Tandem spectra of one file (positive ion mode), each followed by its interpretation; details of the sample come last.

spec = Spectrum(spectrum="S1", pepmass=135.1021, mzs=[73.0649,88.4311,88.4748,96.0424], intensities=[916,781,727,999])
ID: The ion is C6H15O3+. A better scan would help confirm this. Some main peaks are unassigned, so the spectrum may be mixed. tR 0.7 min. CE 30.

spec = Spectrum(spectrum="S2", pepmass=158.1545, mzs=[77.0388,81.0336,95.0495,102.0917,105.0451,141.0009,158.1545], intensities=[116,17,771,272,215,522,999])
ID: Best ion formula, uncertain: C9H20NO+. A better scan would help confirm this. Some main peaks are unassigned, so the spectrum may be mixed. The spectrum may be mixed. tR 0.6 min. CE 30.

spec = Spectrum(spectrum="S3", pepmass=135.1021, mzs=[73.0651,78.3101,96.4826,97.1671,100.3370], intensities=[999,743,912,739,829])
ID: The ion is C6H15O3+. A better scan would help confirm this. Some main peaks are unassigned, so the spectrum may be mixed. tR 0.8 min. CE 30.

spec = Spectrum(spectrum="S4", pepmass=472.3049, charge_state="1+", mzs=[98.0217,118.0703,118.0808,397.2728,454.2939,472.3049], intensities=[13,8,5,17,58,999], label=["C2H5NNaO2+","","","C24H38NaO3+","C26H41NNaO4+","C26H43NNaO5+ (precursor)"])
ID: Tentatively glycodeoxycholic acid, CC(CCC(=O)NCC(=O)O)C1CCC2C3CCC4CC(O)CCC4(C)C3CC(O)C12C (C26H43NO5, [M+Na]+). Class: Steroids and steroid derivatives. (p = 0.55). tR 0.6 min. CE 30.
Structure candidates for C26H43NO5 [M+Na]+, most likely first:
glycodeoxycholic acid, CC(CCC(=O)NCC(=O)O)C1CCC2C3CCC4CC(O)CCC4(C)C3CC(O)C12C (0.55)
Glycoursodeoxycholic acid, CC(CCC(=O)NCC(=O)O)C1CCC2C3C(O)CC4CC(O)CCC4(C)C3CCC12C (0.07)
Glycohyodeoxycholic acid, CC(CCC(=O)NCC(=O)O)C1CCC2C3CC(O)C4CC(O)CCC4(C)C3CCC12C (0.04)
something else (0.34)

spec = Spectrum(spectrum="S5", pepmass=301.2860, charge_state="1+", mzs=[240.2330,240.2535,301.2859], intensities=[999,17,171], label=["C15H30NO+","","C17H37N2O2+ (precursor)"])
ID: Best ion formula, uncertain: C17H37N2O2+. (p = 0.73). tR 0.7 min. CE 30.
Structure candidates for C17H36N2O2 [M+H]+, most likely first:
lauramidopropyl dimethylamine oxide, CCCCCCCCCCCC(=O)NCCC[N+](C)(C)[O-] (0.18)
something else (0.82)

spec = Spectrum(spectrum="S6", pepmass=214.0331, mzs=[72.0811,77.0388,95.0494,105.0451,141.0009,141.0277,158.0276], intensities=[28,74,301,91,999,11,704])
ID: Unassigned. The spectrum may be mixed. tR 0.9 min. CE 30.

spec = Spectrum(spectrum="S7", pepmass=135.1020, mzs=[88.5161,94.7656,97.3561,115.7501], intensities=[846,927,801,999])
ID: The ion is C6H15O3+. A better scan would help confirm this. Some main peaks are unassigned, so the spectrum may be mixed. tR 0.9 min. CE 30.

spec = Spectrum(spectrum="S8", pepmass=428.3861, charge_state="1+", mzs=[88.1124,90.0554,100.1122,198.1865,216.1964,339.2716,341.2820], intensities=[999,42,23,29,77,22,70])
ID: Formula candidates: C24H50N3O3+ 0.89. Top candidate: [M+H]+ of C24H49N3O3. Assuming C24H50N3O3+: peaks explained: 216.1964 C12H26NO2+, 90.0554 C3H8NO2+, 88.1124 C5H14N+. tR 0.7 min. CE 30.

spec = Spectrum(spectrum="S9", pepmass=387.1815, charge_state="1+", mzs=[105.0702,119.0492,121.0651], intensities=[999,10,37], label=["C8H9+","",""])
ID: Tentatively Cc1ccc(C2OC3COC(c4ccc(C)cc4)OC3C(C(O)CO)O2)cc1 (C22H26O6, [M+H]+). (p = 0.66). tR 0.6 min. CE 30.
Structure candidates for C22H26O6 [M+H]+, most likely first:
Cc1ccc(C2OC3COC(c4ccc(C)cc4)OC3C(C(O)CO)O2)cc1 (0.66)
Cc1ccccc1C1OC2COC(c3ccccc3C)OC2C(C(O)CO)O1 (0.03)
something else (0.31)

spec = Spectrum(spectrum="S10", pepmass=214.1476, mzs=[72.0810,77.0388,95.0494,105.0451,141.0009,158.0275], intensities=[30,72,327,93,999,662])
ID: Not annotated. The spectrum may be mixed. tR 0.8 min. CE 30.

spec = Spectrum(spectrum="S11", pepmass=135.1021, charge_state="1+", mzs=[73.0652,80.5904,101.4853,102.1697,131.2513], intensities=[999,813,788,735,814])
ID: The ion is C6H15O3+. A better scan would help confirm this. Some main peaks are unassigned, so the spectrum may be mixed. tR 0.8 min. CE 30.

spec = Spectrum(spectrum="S12", pepmass=130.1595, charge_state="1+", mzs=[74.0966,88.1124,130.1595], intensities=[26,740,999], label=["","C5H14N+","C8H20N+ (precursor)"])
ID: The ion is C8H20N+. (p = 1.00). tR 0.8 min. CE 30.

spec = Spectrum(spectrum="S13", pepmass=343.2967, mzs=[83.0861,85.0287,86.0320,95.0861,157.0501,182.1628,183.1748,196.8898,240.2331,283.1917,284.1955], intensities=[10,347,88,10,15,17,17,12,999,12,68], label=["","C4H5O2+","","","","","","","C15H30NO+","",""])
ID: The ion is C19H39N2O3+. A better scan would help confirm this. (p = 0.98) The spectrum may be mixed. tR 0.6 min. CE 30.

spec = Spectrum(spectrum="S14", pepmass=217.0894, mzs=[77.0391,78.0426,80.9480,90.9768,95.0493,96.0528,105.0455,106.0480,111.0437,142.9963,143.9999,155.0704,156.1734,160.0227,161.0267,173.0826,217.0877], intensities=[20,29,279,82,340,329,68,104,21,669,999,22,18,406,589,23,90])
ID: Losses from the precursor: C4H8 to 161.0267. Small ions: 95.0493 C6H7O+. tR 0.8 min. CE 30.

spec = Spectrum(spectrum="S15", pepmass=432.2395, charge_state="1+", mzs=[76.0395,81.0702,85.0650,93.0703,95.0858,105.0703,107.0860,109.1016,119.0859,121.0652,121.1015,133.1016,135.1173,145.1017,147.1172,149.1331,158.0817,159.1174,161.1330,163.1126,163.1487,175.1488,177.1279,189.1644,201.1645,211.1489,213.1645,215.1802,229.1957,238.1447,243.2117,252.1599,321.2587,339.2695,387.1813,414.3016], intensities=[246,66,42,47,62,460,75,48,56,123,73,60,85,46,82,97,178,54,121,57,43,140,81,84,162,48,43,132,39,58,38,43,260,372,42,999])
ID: The ion is C24H34NO6+. A better scan would help confirm this. Some main peaks are unassigned, so the spectrum may be mixed. tR 0.6 min. CE 30.

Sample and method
Organism or sample type: Homo sapiens
Instrument: Thermo Q Exactive Plus Orbitrap
Time: time point 3
Material: jejunum lumen supernatant
Method: CSH, positive mode
This injection: factor: Time point 3
Dataset: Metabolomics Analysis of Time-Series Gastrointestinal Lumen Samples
